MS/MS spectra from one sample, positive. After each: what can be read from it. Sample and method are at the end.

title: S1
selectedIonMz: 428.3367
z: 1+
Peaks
271.1544=1.000; 121.0653=0.605 "C8H9O+"; 89.0604=0.435; 71.0864=0.290 "C5H11+"; 165.0914=0.288 "C10H13O2+"; 85.1019=0.279 "C6H13+"
411.3113=0.209 "C24H43O5+ (NH3 lost)"; 133.0864=0.159; 57.0708=0.097 "C4H9+"; 93.0706=0.094 "C7H9+"; 272.1578=0.085; 209.1176=0.079 "C12H17O3+"
147.0807=0.041 "C10H11O+"; 261.2220=0.040; 177.1128=0.039; 85.0293=0.038
Result: C24H46NO5+; most likely C24H42O5 as [M+NH4]+. No structure assigned. (p = 1.00). tR 102 s.

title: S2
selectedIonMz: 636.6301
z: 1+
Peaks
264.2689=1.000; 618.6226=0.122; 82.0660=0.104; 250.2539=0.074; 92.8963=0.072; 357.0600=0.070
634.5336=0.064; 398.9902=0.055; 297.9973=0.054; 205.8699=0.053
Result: The ion is C41H82NO3+. tR 709 s.

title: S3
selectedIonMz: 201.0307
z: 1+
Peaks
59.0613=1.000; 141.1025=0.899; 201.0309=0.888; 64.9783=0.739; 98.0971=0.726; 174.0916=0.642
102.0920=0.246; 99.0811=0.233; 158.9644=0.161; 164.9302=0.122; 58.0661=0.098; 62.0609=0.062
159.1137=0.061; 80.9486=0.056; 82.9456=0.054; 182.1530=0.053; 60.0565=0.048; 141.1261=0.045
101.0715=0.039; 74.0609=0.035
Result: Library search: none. No formula scored well. tR 49 s.

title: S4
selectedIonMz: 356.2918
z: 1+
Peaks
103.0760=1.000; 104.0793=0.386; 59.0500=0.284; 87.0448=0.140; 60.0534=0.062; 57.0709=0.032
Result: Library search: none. No formula scored well. By mass alone: 103.0760 C5H11O2+, 87.0448 C4H7O2+, 59.0500 C3H7O+. tR 229 s.

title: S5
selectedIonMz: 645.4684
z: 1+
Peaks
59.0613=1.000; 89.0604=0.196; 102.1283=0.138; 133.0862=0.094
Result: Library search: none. Formula candidates: C34H65N2O9+ (80% of fragment height). By mass alone: 133.0862 C6H13O3+, 102.1283 C6H16N+, 89.0604 C4H9O2+, 59.0613 C2H7N2+. tR 96 s.

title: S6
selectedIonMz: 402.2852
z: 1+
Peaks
88.1128=1.000; 89.0607=0.168; 385.2598=0.166 "C21H37O6+ (NH3 lost)"; 121.0653=0.166 "C8H9O+"; 59.0613=0.135; 129.0186=0.127 "C5H5O4+"
71.0865=0.098 "C5H11+"; 189.0317=0.091; 133.0863=0.078; 235.1687=0.077; 315.1795=0.076; 89.1162=0.040
185.0812=0.039; 157.0140=0.039; 147.0806=0.039; 119.0495=0.036
Result: Tentative composition C21H40NO6+. (p = 0.53). tR 64 s.

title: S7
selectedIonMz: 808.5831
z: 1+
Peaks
146.9819=1.000 "C2H5NaO4P+"; 808.5869=0.650 "C44H84NNaO8P+ (precursor)"; 86.0972=0.462 "C5H12N+"; 749.5100=0.138; 81.0707=0.106 "C6H9+"; 625.5150=0.090
750.5082=0.083 "C40H74NNaO8P+ (C4H10 lost)"; 71.0740=0.076; 95.0861=0.076 "C7H11+"; 791.1382=0.073; 184.0729=0.068; 67.0551=0.066 "C5H7+"
360.6792=0.065; 97.1020=0.065 "C7H13+"; 143.8453=0.065; 305.0043=0.065; 377.1429=0.063; 211.8191=0.062
319.8958=0.061; 130.1211=0.054; 85.8855=0.051; 57.0707=0.049 "C4H9+"
Result: C44H84NNaO8P+; most likely C44H84NO8P as [M+Na]+. No structure assigned. Likely class: Glycerophospholipids. (p = 0.81). tR 586 s.

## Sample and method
Sample origin: Homo sapiens
Study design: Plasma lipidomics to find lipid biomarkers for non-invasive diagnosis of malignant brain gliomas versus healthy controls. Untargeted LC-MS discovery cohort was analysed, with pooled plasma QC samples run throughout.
Sample: extract: chloroform/methanol (2:1); material: plasma; method: positive mode (ESI+)
Study: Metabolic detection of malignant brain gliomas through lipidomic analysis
Keywords: Malignant brain gliomas, Lipidomics
MassIVE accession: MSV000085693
